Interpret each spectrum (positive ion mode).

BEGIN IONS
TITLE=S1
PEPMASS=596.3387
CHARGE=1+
191.1068 999 C12H15O2+
98.9847 569 H4O4P+
199.0731 341 C6H16O5P+
192.1102 321
155.0470 162 C4H12O4P+
211.1093 103 C8H20O4P+
173.0963 103 C12H13O+
255.1355 100 C10H24O5P+
161.0962 99 C11H13O+
101.0965 95 C6H13O+
135.0806 90 C9H11O+
200.0772 70
57.0708 60 C4H9+
256.1388 51
END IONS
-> C31H51NO8P+; most likely C31H47O8P as [M+NH4]+. No structure assigned. (p = 0.72). Retention 8.1 min.

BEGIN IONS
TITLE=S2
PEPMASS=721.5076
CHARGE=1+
177.0885 999
223.1303 890
193.1199 739
179.1041 541
163.0727 145
207.0990 131
131.1071 92 C7H15O2+
239.1263 92
253.1406 76
255.1560 65 C12H24NaO4+
59.0499 61 C3H7O+
267.1562 53
209.1147 52
225.1457 52 C11H22NaO3+
END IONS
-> Ion formula probably C36H74NaO12+. This ion alone may not settle the call. (p = 0.73). Retention 8.0 min.

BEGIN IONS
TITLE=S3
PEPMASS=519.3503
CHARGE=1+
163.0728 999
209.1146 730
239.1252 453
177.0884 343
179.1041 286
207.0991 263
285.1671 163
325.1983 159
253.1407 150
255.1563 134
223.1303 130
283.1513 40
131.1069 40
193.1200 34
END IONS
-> No confident formula. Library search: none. Retention 8.1 min.

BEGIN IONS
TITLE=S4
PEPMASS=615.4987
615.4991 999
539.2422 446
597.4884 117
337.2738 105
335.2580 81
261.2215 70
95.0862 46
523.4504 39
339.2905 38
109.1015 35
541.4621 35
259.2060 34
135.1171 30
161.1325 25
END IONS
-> Composition C39H67O5+; not identified further. Retention 8.2 min.

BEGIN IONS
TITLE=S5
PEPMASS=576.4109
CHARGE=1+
89.0603 999 C4H9O2+
133.0861 958 C6H13O3+
277.2164 627 C18H29O2+
57.0707 375 C4H9+
177.1123 352 C8H17O4+
559.3845 305 C30H55O9+ (loss of NH3)
165.0912 294 C10H13O2+
233.1902 286 C16H25O+
447.2592 211 C22H39O9+ (loss of C8H19N)
121.0651 177 C8H9O+
209.1174 135 C12H17O3+
576.4122 135 C30H58NO9+ (precursor)
87.0447 122 C4H7O2+
321.2426 115
END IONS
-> Tentatively Anapoe-X-114, CC(C)(C)CC(C)(C)c1ccc(OCCOCCOCCOCCOCCOCCOCCOCCO)cc1 (C30H54O9, [M+NH4]+). (p = 0.54). Retention 8.2 min.
Candidates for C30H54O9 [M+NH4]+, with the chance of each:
- Anapoe-X-114, CC(C)(C)CC(C)(C)c1ccc(OCCOCCOCCOCCOCCOCCOCCOCCO)cc1: 0.54
- CCCCCCCCc1ccc(OCCOCCOCCOCCOCCOCCOCCOCCO)cc1: 0.11
- something else: 0.35

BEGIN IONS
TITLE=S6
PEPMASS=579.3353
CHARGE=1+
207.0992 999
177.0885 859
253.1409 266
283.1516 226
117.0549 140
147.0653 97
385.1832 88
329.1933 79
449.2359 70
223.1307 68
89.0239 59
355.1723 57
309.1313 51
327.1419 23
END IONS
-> Low-mass fragments fit 117.0549 C5H9O3+, 89.0239 C3H5O3+. No confident formula. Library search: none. Retention 7.9 min.

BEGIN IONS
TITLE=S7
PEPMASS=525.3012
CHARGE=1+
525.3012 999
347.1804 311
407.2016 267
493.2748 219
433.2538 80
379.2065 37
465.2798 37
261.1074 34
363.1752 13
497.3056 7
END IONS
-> Losses from the precursor: CH4O to 493.2748, C2H4O2 to 465.2798. Tentative formulas, best first: C35H41O4+ 0.49. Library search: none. Retention 7.9 min.

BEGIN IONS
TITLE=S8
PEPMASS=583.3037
265.1799 999 C16H25O3+
113.0002 843 CH6O4P+
135.0806 389 C9H11O+
191.1067 174 C12H15O2+
583.3068 162 C30H48O9P+ (precursor)
169.0627 152 C5H14O4P+
538.3165 144
491.3519 92
131.1069 84 C7H15O2+
221.1536 81 C14H21O2+
161.0964 64 C11H13O+
423.2337 63
119.0859 61 C9H11+
135.1164 52 C10H15+
END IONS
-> C30H48O9P+; most likely C30H47O9P as [M+H]+. No structure assigned. Likely class: Benzene and substituted derivatives. (p = 0.87). Retention 8.0 min.
Candidates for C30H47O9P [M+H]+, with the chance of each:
- CCCCOCC(O)COc1ccc(C(C)(C)c2ccc(OCC(O)COP(=O)(OC)OCCCC)cc2)cc1 (in silico): 0.16
- something else: 0.84

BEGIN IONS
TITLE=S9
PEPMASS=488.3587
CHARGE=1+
359.2065 999 C18H31O7+ (loss of C8H19N)
89.0603 957
133.0861 905
277.2164 610
165.0911 558 C10H13O2+
471.3323 544 C26H47O7+ (loss of NH3)
57.0707 360 C4H9+
121.0651 319 C8H9O+
177.1123 319
209.1172 252 C12H17O3+
233.1901 237 C16H25O+
488.3616 112 C26H50NO7+ (precursor)
321.2421 102
271.1537 79 C14H23O5+
END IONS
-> [M+NH4]+ of C26H46O7, probably CC(C)(C)CC(C)(C)c1ccc(OCCOCCOCCOCCOCCOCCO)cc1. (p = 0.78). Retention 8.2 min.
Candidates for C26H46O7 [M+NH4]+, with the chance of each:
- CC(C)(C)CC(C)(C)c1ccc(OCCOCCOCCOCCOCCOCCO)cc1: 0.78
- something else: 0.22

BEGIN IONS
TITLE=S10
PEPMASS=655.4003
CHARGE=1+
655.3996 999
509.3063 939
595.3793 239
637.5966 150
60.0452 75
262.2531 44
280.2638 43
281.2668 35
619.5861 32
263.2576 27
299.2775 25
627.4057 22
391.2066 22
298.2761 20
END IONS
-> Losses from the precursor: C2H4O2 to 595.3793. Low-mass fragments fit 60.0452 C2H6NO+. No confident formula. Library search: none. Retention 8.1 min.

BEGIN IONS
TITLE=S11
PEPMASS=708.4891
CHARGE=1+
89.0603 999 C4H9O2+
133.0861 854 C6H13O3+
277.2165 516 C18H29O2+
57.0707 378 C4H9+
177.1124 330 C8H17O4+
233.1901 267 C16H25O+
87.0447 257 C4H7O2+
495.2660 162
551.3289 162
165.0912 162 C10H13O2+
607.3916 152
121.0650 118 C8H9O+
131.0706 117 C6H11O3+
663.4538 112
END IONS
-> Tentatively Octoxynol-11, CC(C)(C)CC(C)(C)c1ccc(OCCOCCOCCOCCOCCOCCOCCOCCOCCOCCOCCO)cc1 (C36H66O12, [M+NH4]+). (p = 0.56). Retention 8.1 min.
Candidates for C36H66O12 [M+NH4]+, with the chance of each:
- Octoxynol-11, CC(C)(C)CC(C)(C)c1ccc(OCCOCCOCCOCCOCCOCCOCCOCCOCCOCCOCCO)cc1: 0.56
- CCCCCCCCc1ccc(OCCOCCOCCOCCOCCOCCOCCOCCOCCOCCOCCO)cc1: 0.08
- something else: 0.36

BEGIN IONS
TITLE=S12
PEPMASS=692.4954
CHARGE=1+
133.0862 999 C6H13O3+
692.4964 907 C36H70NO11+ (precursor)
89.0603 900 C4H9O2+
277.2165 529 C18H29O2+
177.1120 330 C8H17O4+
57.0708 317 C4H9+
177.0885 276
233.1899 245 C16H25O+
193.1206 232
223.1304 210
647.4386 209 C34H63O11+ (loss of C2H7N)
165.0909 206 C10H13O2+
87.0447 193 C4H7O2+
184.0735 122 C9H12O4+•
END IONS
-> C36H70NO11+; most likely C36H66O11 as [M+NH4]+. No structure assigned. (p = 0.78). Retention 8.1 min.
Candidates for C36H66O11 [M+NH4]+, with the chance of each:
- CCOCCOCCOCCOCCOCCOCCOCCOCCOCCOCCOc1ccc(C(C)(C)CC(C)(C)C)cc1 (in silico): 0.07
- CCCCCCCCc1ccc(OCCOCCOCCOCCOCCOCCOCCOCCOCCOCCOCC)cc1: 0.04
- CCCCCCCCCCc1ccc(OCCOCCOCCOCCOCCOCCOCCOCCOCCOCCO)cc1 (in silico): 0.03
- something else: 0.86

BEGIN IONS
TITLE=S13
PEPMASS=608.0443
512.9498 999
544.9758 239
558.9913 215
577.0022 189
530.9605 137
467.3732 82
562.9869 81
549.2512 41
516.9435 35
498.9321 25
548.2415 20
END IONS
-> Likely inorganic or metal-containing ion. (p = 0.80). Retention 7.9 min.

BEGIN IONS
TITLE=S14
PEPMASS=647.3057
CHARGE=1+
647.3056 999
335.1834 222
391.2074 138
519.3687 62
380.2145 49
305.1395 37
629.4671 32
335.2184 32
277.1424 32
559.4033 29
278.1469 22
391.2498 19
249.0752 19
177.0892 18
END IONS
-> Ion formula probably C34H47O12+. This ion alone may not settle the call. Retention 7.9 min.

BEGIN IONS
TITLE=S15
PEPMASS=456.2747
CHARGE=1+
456.2748 999 C27H38NO5+ (precursor)
135.0807 480 C9H11O+
265.1800 471 C16H25O3+ (loss of C11H13NO2)
232.1334 228 C14H18NO2+
173.0963 114 C12H13O+
131.1069 100 C7H15O2+
56.0504 71 C3H6N+
98.0606 68 C5H8NO+
75.0448 59 C3H7O2+
191.1069 44 C12H15O2+
353.3606 41
209.1171 39 C12H17O3+
161.0965 31 C11H13O+
190.1232 29 C12H16NO+
END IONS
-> C27H38NO5+; most likely C27H37NO5 as [M+H]+. No structure assigned. (p = 0.87). Retention 8.1 min.

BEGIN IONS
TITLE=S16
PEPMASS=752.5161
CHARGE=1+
89.0603 999 C4H9O2+
133.0861 860 C6H13O3+
277.2165 484 C18H29O2+
57.0708 354 C4H9+
177.1124 294 C8H17O4+
233.1901 289 C16H25O+
87.0447 267 C4H7O2+
131.0704 131 C6H11O3+
165.0913 129 C10H13O2+
175.0967 97 C8H15O4+
121.0651 96 C8H9O+
752.5112 95 C38H74NO13+ (precursor)
147.0806 83 C10H11O+
321.2425 75 C20H33O3+
END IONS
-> [M+NH4]+ of C38H70O13, probably CC(C)(C)CC(C)(C)c1ccc(OCCOCCOCCOCCOCCOCCOCCOCCOCCOCCOCCOCCO)cc1. (p = 0.73). Retention 8.1 min.
Candidates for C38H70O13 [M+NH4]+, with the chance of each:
- CC(C)(C)CC(C)(C)c1ccc(OCCOCCOCCOCCOCCOCCOCCOCCOCCOCCOCCOCCO)cc1: 0.73
- CCCCCCCCc1ccc(OCCOCCOCCOCCOCCOCCOCCOCCOCCOCCOCCOCCO)cc1: 0.04
- something else: 0.23

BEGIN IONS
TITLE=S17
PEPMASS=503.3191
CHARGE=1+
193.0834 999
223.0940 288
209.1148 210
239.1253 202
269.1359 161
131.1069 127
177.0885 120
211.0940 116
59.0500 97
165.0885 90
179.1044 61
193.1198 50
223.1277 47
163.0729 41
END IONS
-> Low-mass fragments fit 131.1069 C7H15O2+, 59.0500 C3H7O+. No confident formula. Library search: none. Retention 7.9 min.

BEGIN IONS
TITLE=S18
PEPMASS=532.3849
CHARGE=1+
89.0603 999
133.0861 971
277.2164 588 C18H29O2+
403.2327 454 C20H35O8+ (loss of C8H19N)
515.3586 423 C28H51O8+ (loss of NH3)
165.0912 396 C10H13O2+
57.0707 381 C4H9+
177.1123 331
233.1902 290 C16H25O+
121.0651 258 C8H9O+
209.1173 216 C12H17O3+
321.2425 153
532.3878 117 C28H54NO8+ (precursor)
87.0446 108 C4H7O2+
END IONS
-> [M+NH4]+ of C28H50O8, probably CC(C)(C)CC(C)(C)c1ccc(OCCOCCOCCOCCOCCOCCOCCO)cc1. Likely class: Benzene and substituted derivatives. (p = 0.79). Retention 8.2 min.
Candidates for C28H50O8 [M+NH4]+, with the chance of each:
- CC(C)(C)CC(C)(C)c1ccc(OCCOCCOCCOCCOCCOCCOCCO)cc1: 0.79
- something else: 0.21

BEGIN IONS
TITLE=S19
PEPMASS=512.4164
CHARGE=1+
89.0603 999 C4H9O2+
133.0861 683 C6H13O3+
71.0863 223 C5H11+
177.1123 214 C8H17O4+
57.0707 207 C4H9+
495.3896 172 C26H55O8+ (loss of NH3)
85.1018 170 C6H13+
327.2016 113 C14H31O8+ (loss of C12H27N)
257.2477 95 C16H33O2+
73.0655 67 C4H9O+
301.2740 63
117.0912 57 C6H13O2+
99.1172 49 C7H15+
169.1951 47 C12H25+
END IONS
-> [M+NH4]+ of C26H54O8; a weak lead is Dodecylheptaglycol, CCCCCCCCCCCCOCCOCCOCCOCCOCCOCCOCCO or something close to it. (p = 0.69). Retention 7.9 min.
Candidates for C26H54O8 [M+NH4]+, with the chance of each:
- Dodecylheptaglycol, CCCCCCCCCCCCOCCOCCOCCOCCOCCOCCOCCO: 0.69
- something else: 0.31

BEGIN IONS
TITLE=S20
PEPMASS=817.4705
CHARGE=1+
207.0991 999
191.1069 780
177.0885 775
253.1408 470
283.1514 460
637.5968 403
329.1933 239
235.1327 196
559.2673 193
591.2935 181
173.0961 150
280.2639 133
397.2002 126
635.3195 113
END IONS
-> Ion formula probably C40H74KO14+. This ion alone may not settle the call. Some main peaks are unassigned, so the spectrum may be mixed. Retention 8.0 min.

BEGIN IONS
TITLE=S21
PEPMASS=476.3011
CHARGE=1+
191.1068 999 C12H15O2+
135.0806 126 C9H11O+
173.0962 103 C12H13O+
309.2061 88 C18H29O4+ (loss of C9H13NO2)
323.1642 69
253.1431 22
END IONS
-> [M+NH4]+ of C27H38O6, probably CCCCOCCOCC(O)COc1ccc(C(C)(C)c2ccc(OCC3CO3)cc2)cc1. Likely class: Benzene and substituted derivatives. (p = 0.78). Retention 8.1 min.
Candidates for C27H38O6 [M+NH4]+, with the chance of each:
- CCCCOCCOCC(O)COc1ccc(C(C)(C)c2ccc(OCC3CO3)cc2)cc1: 0.78
- something else: 0.22

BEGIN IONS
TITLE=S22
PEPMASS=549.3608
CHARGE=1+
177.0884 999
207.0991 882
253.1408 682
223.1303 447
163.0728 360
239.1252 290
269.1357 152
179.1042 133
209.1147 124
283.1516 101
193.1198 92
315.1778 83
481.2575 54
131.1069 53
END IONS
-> Low-mass fragments fit 131.1069 C7H15O2+. Tentative formulas, best first: C26H54NaO10+ 0.15. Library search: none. Retention 8.0 min.

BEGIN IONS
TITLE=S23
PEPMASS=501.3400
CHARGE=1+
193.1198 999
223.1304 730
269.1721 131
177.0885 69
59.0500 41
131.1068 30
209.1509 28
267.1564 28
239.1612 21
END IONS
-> Tentative formulas, best first: C25H50NaO8+ 0.23. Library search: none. Retention 8.0 min.

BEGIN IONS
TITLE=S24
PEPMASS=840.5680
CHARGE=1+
89.0603 999 C4H9O2+
133.0861 829 C6H13O3+
277.2164 407 C18H29O2+
87.0446 302 C4H7O2+
233.1901 294 C16H25O+
177.1123 231 C8H17O4+
131.0704 139 C6H11O3+
147.0803 99 C10H11O+
165.0908 93 C10H13O2+
175.0965 86 C8H15O4+
121.0651 84 C8H9O+
321.2442 82 C20H33O3+
840.5563 68
259.2066 64 C18H27O+
END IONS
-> C42H82NO15+; most likely C42H78O15 as [M+NH4]+. No structure assigned. (p = 0.73). Retention 8.1 min.
Candidates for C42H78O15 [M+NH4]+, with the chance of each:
- Triton X-100.14, CC(C)(C)CC(C)(C)c1ccc(OCCOCCOCCOCCOCCOCCOCCOCCOCCOCCOCCOCCOCCOCCO)cc1: 0.30
- CCCCCCCCc1ccc(OCCOCCOCCOCCOCCOCCOCCOCCOCCOCCOCCOCCOCCOCCO)cc1: 0.15
- something else: 0.55

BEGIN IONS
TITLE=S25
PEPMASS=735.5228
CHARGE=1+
223.1303 999
177.0884 807
193.1198 712
253.1408 262
207.0990 236
269.1721 164 C13H26NaO4+
131.1069 60 C7H15O2+
239.1613 57 C12H24NaO3+
59.0500 45 C3H7O+
267.1565 35
209.1510 32
339.2145 31
309.2036 25
369.2249 23
END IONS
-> Ion formula probably C37H76NaO12+. This ion alone may not settle the call. (p = 0.67). Retention 8.0 min.

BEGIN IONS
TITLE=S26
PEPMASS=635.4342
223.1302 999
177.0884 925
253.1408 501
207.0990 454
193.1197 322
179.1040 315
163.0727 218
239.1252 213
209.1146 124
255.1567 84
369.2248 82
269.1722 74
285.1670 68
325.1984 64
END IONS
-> Tentative formulas, best first: C31H64NaO11+ 0.08. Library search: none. Retention 8.0 min.

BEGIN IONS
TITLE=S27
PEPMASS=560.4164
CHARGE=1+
560.4166 999 C30H58NO8+ (precursor)
133.0859 459
89.0603 433
515.3591 398 C28H51O8+ (loss of C2H7N)
403.2331 280 C20H35O8+ (loss of C10H23N)
177.1126 250
165.0912 230 C10H13O2+
277.2162 209 C18H29O2+
57.0707 171 C4H9+
233.1899 142 C16H25O+
209.1170 137 C12H17O3+
321.2423 130
177.0881 106
191.1072 104 C12H15O2+
END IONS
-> Tentatively CCOCCOCCOCCOCCOCCOCCOCCOc1ccc(C(C)(C)CC(C)(C)C)cc1 (C30H54O8, [M+NH4]+). (p = 0.53). Retention 8.2 min.
Candidates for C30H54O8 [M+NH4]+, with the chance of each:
- CCOCCOCCOCCOCCOCCOCCOCCOc1ccc(C(C)(C)CC(C)(C)C)cc1: 0.53
- something else: 0.47

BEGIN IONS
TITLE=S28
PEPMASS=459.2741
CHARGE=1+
191.1067 999 C12H15O2+
135.0806 169 C9H11O+
173.0962 137 C12H13O+
309.2062 62 C18H29O4+ (loss of C9H10O2)
323.1643 62
235.1328 28
253.1434 22
END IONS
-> [M+H]+ of C27H38O6, probably CCCCOCCOCC(O)COc1ccc(C(C)(C)c2ccc(OCC3CO3)cc2)cc1. (p = 0.71). Retention 8.1 min.
Candidates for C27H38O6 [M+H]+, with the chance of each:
- CCCCOCCOCC(O)COc1ccc(C(C)(C)c2ccc(OCC3CO3)cc2)cc1: 0.71
- something else: 0.29

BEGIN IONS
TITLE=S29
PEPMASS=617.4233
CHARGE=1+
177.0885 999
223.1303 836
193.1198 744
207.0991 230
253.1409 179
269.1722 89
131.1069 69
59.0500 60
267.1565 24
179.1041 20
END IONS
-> Ion formula probably C40H57O5+. A better scan would help confirm this. Some main peaks are unassigned, so the spectrum may be mixed. Retention 8.0 min.

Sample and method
Organism or sample type: Phlox paniculata
Mass spectrometer: Orbitrap Fusion
Setting: botanical garden, adult live plants
Material: flower
Title: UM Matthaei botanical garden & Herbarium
Tags: Plant peptides
